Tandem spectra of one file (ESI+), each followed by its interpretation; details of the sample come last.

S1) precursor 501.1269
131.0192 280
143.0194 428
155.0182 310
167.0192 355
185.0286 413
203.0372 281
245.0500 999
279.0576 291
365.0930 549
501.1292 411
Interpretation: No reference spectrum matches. Tentative formulas, best first: C19H25N4O10S+ (100% of fragment height). RT 1.4 min.

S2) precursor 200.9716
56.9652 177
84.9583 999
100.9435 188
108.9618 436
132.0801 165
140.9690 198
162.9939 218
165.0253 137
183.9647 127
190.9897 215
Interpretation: Reads as inorganic or metal-containing ion. RT 1.1 min.

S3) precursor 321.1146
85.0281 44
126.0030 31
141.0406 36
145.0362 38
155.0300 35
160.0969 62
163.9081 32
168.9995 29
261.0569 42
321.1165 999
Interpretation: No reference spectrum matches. No confident formula. Low-mass fragments fit 85.0281 C4H5O2+. RT 1.4 min.

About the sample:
Species: Nepenthes x ventrata
Acquired on: Bruker Daltonics maXis series
Material: leaf blade
Method: concentrated injection, positive mode
Treatment: untreated (no prey)
Extract: polar (methanol buffer)
Time: 72 h
Project: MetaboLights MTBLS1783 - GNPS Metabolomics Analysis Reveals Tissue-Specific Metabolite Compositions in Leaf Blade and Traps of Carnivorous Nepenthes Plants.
